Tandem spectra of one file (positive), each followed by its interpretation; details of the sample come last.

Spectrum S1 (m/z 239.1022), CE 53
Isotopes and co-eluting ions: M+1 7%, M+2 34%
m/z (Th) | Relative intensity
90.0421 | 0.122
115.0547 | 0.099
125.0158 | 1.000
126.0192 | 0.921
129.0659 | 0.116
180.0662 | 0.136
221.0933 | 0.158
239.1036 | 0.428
Composition C13H17ClNO+; not identified further. What was isolated is the M+1 isotope of that ion. Eluted at 25.6 min.

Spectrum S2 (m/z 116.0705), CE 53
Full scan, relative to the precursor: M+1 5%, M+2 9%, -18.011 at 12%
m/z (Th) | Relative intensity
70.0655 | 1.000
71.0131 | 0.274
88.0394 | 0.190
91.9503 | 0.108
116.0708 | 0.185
Tentatively Proline, O=C(O)C1CCCN1 (C5H9NO2, [M+H]+). Confidence 0.59. Eluted at 25.6 min.
Fragment ions: m/z 116.0708 C5H10NO2+ precursor | m/z 88.0394 C3H6NO2+ | m/z 71.0131 C3H3O2+ | m/z 70.0655 C4H8N+
Possible structures for C5H9NO2 [M+H]+ (probability): Proline, O=C(O)C1CCCN1: 0.59 | none of these: 0.41

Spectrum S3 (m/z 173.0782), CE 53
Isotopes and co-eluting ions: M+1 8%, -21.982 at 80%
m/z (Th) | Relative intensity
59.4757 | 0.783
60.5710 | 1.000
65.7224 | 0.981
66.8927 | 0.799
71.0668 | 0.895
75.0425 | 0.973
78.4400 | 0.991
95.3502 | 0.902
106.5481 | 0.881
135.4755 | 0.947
Composition C6H14NaO4+; not identified further. Another ion of the same compound would help confirm this. Some main peaks are unassigned, so the spectrum may be mixed. Eluted at 25.6 min.

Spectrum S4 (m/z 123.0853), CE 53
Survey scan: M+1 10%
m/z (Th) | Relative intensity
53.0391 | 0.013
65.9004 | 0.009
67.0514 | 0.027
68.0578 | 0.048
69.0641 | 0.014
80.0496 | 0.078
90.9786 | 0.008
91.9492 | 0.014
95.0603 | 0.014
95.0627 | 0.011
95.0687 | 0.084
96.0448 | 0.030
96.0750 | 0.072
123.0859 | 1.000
Losses from the precursor: HCN to 96.0750. Eluted at 25.7 min.

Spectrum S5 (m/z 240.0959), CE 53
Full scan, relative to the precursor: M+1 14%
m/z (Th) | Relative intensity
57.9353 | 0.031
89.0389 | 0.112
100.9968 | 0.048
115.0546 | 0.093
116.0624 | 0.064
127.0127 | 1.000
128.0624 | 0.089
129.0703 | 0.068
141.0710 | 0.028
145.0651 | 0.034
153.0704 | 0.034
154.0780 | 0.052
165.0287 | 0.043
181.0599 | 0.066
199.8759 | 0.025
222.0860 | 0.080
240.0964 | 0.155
Composition C13H17ClNO+; not identified further. What was isolated is the M+2 isotope of that ion. Eluted at 25.7 min.

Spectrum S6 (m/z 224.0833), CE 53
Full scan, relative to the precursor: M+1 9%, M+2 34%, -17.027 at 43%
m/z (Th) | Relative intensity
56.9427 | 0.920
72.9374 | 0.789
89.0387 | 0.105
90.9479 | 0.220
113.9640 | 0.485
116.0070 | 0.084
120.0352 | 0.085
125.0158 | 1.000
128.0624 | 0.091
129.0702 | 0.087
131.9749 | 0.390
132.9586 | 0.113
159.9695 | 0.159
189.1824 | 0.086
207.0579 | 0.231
Losses from the precursor: NH3 to 207.0579. Eluted at 25.7 min.

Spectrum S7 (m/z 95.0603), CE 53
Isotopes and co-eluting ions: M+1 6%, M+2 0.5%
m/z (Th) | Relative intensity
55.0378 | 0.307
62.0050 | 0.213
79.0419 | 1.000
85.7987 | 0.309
Composition C5H7N2+; not identified further. Confidence 1.00. Eluted at 25.7 min.
Fragment ions: m/z 79.0419 C5H5N+•

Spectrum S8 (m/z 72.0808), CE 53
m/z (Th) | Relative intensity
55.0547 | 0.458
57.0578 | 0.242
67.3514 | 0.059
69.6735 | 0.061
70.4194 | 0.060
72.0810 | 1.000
Likely formula C4H9N ([M+H]+, ion C4H10N+). A better scan would help confirm this. Confidence 0.85. Eluted at 25.7 min.
Fragment ions: m/z 72.0810 C4H10N+ precursor | m/z 55.0547 C4H7+
Possible structures (probability): Pyrrolidine, C1CCNC1 as [M+H]+: 0.38 | 1-amino-2-methylpropan-2-ol, CC(C)(O)CN as [M+H-H2O]+: 0.05 | none of these: 0.57

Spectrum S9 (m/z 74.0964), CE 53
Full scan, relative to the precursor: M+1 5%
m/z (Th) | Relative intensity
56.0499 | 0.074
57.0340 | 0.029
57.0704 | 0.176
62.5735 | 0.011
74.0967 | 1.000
Composition C4H12N+; not identified further. Confidence 1.00. Eluted at 25.7 min.
Fragment ions: m/z 74.0967 C4H12N+ precursor | m/z 57.0704 C4H9+

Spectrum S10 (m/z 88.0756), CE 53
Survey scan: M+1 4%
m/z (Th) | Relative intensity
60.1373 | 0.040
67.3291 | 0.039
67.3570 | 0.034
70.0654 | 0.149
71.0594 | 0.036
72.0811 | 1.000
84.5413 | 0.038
Likely formula C4H9NO ([M+H]+, ion C4H10NO+). Eluted at 25.7 min.

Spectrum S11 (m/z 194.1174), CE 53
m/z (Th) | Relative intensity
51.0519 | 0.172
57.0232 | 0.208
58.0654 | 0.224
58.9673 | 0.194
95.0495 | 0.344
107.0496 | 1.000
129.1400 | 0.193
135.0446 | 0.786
Losses from the precursor: C3H9N to 135.0446. Eluted at 25.7 min.

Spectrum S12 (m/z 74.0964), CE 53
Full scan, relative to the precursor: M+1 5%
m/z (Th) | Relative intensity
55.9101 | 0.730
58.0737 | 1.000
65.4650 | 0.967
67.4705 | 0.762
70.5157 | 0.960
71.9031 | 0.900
Best ion formula, uncertain: C4H12N+. Some main peaks are unassigned, so the spectrum may be mixed. Eluted at 25.7 min.

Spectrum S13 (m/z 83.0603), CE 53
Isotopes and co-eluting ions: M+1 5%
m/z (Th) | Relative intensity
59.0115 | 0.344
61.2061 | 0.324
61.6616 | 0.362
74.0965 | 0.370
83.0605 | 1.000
Best ion formula, uncertain: C4H7N2+. A better scan would help confirm this. Some main peaks are unassigned, so the spectrum may be mixed. Eluted at 25.8 min.

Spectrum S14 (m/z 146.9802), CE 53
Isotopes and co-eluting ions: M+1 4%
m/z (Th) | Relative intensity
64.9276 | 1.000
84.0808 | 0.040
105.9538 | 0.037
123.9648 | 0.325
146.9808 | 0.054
Reads as inorganic or metal-containing ion. Confidence 0.80. Eluted at 25.8 min.

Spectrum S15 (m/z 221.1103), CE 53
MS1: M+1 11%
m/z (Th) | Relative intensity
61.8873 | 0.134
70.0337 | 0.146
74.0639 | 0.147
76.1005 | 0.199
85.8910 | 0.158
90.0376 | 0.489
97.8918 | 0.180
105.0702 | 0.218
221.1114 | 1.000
Tentatively Xylazine, Cc1cccc(C)c1NC1=NCCCS1 (C12H16N2S, [M+H]+). Eluted at 25.8 min.

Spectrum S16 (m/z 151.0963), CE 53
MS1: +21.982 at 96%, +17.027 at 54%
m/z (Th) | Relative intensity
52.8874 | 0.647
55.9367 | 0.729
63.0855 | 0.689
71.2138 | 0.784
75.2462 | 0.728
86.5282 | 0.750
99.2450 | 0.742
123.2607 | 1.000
Best ion formula, uncertain: C6H15O4+. A better scan would help confirm this. Some main peaks are unassigned, so the spectrum may be mixed. Eluted at 25.8 min.

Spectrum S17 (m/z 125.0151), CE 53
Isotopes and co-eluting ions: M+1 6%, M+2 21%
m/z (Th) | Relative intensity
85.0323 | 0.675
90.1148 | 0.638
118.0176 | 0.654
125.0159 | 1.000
Composition C7H6Cl+; not identified further. Possibly formed in the source. Eluted at 25.8 min.

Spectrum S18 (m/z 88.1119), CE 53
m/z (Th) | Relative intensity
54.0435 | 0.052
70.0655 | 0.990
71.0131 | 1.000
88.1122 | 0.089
Composition C5H14N+; not identified further. The spectrum may be mixed. Eluted at 25.8 min.

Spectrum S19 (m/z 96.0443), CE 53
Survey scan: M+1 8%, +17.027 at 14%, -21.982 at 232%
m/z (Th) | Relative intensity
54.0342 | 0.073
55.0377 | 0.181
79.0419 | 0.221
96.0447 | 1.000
Likely formula C5H5NO ([M+H]+, ion C5H6NO+). Confidence 0.83. Eluted at 25.8 min.
Fragment ions: m/z 96.0447 C5H6NO+ precursor | m/z 79.0419 C5H5N+• | m/z 54.0342 C3H4N+
Possible structures for C5H5NO [M+H]+ (probability): Pyridine-N-oxide, [O-][n+]1ccccc1: 0.46 | N-cyclopenta-2,4-dien-1-ylidenehydroxylamine, ON=C1C=CC=C1: 0.21 | none of these: 0.33

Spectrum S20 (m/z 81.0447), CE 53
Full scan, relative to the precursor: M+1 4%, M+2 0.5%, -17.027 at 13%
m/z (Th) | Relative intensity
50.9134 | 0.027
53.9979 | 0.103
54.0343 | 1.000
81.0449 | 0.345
Likely formula C4H4N2 ([M+H]+, ion C4H5N2+). Confidence 0.86. Eluted at 25.8 min.
Fragment ions: m/z 81.0449 C4H5N2+ precursor | m/z 54.0343 C3H4N+
Possible structures for C4H4N2 [M+H]+ (probability): Pyrimidine, c1cncnc1: 0.23 | Pyridazine, c1ccnnc1: 0.15 | Pyrazine, c1cnccn1: 0.06 | cyclobut-3-ene-1,2-diimine, N=c1ccc1=N: 0.05 | none of these: 0.51

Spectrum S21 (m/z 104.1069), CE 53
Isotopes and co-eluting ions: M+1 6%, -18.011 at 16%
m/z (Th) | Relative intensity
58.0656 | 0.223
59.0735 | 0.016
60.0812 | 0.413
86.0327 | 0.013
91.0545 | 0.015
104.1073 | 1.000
Tentatively Choline, C[N+](C)(C)CCO (C5H14NO, [M]+). Confidence 0.67. Eluted at 25.8 min.
Fragment ions: m/z 104.1073 C5H14NO+ precursor | m/z 60.0812 C3H10N+ | m/z 58.0656 C3H8N+
Possible structures for C5H14NO [M]+ (probability): Choline, C[N+](C)(C)CCO: 0.67 | none of these: 0.33

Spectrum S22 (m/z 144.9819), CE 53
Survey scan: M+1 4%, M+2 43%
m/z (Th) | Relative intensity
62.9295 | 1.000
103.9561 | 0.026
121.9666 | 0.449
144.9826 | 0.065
Reads as inorganic or metal-containing ion. Confidence 0.80. Eluted at 25.8 min.

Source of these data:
Sample origin: Rattus norvegicus
Instrument: Thermo Q Exactive Orbitrap
Study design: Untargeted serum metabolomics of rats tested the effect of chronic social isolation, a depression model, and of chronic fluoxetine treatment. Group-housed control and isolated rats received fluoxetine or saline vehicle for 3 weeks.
This injection: dose: 15 mg/kg/day; time: 3 weeks treatment; health: control (group housed); treatment: fluoxetine; material: serum
Data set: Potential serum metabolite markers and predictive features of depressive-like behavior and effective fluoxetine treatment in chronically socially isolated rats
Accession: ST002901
